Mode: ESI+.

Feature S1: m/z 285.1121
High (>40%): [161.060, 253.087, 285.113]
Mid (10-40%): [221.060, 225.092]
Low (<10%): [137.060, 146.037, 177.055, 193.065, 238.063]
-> Tentatively guaiacyl chalcone, COc1cc(C=CC(O)c2ccc(O)c(OC)c2)ccc1O (C17H18O5, [M+H-H2O]+). Eluted at 622 s.
Ranked candidates: 0.54 guaiacyl chalcone, COc1cc(C=CC(O)c2ccc(O)c(OC)c2)ccc1O as [M+H-H2O]+; 0.04 COc1cc(C=C=Cc2ccc(O)c(OC)c2)ccc1O as [M+H]+; 0.42 not listed
Annotated peaks: m/z 285.113 precursor; m/z 253.087 C16H13O3+ (CH4O lost); m/z 225.092 C15H13O2+ (C2H4O2 lost); m/z 221.060 C15H9O2+ (C2H8O2 lost); m/z 193.065 C14H9O+ (C3H8O3 lost); m/z 177.055 C10H9O3+ (C7H8O lost); m/z 161.060 C10H9O2+ (C7H8O2 lost); m/z 137.060 C8H9O2+ (C9H8O2 lost)

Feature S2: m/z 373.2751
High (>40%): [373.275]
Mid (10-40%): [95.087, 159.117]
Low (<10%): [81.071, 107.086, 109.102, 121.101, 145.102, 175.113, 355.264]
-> Tentatively CC(CCC(=O)O)C1CCC2C3CC(=O)C4CC(O)CCC4(C)C3CCC12C (C24H38O4, [M+H-H2O]+). Eluted at 618 s.
Ranked candidates for C24H38O4 [M+H-H2O]+: 0.69 CC(CCC(=O)O)C1CCC2C3CC(=O)C4CC(O)CCC4(C)C3CCC12C; 0.05 3a,7k-chenodeoxy-cholic-acid, CC(CCC(=O)O)C1CCC2C3C(=O)CC4CC(O)CCC4(C)C3CCC12C; 0.26 not listed
Annotated peaks: m/z 373.275 precursor; m/z 355.264 C24H35O2+ (H2O lost); m/z 175.113 C12H15O+ (C12H22O2 lost); m/z 159.117 C12H15+; m/z 145.102 C11H13+; m/z 121.101 C9H13+; m/z 109.102 C8H13+; m/z 107.086 C8H11+; m/z 95.087 C7H11+; m/z 81.071 C6H9+

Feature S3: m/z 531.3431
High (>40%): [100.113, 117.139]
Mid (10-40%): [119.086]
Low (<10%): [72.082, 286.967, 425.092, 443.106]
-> Small ions: 119.086 C9H11+, 117.139 C6H17N2+, 100.113 C6H14N+, 72.082 C4H10N+. No formula scored well. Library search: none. Eluted at 622 s.

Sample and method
Source: Bifidobacterium longum
MS platform: Q Exactive
Method: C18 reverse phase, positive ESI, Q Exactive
Extract: methanol-water 4:1
Treatment: chemical mixture added
Strain: ATCC 15697
Time: 6 h
Dataset: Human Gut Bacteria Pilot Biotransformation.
Keywords: biotransformation, hamburger
Repository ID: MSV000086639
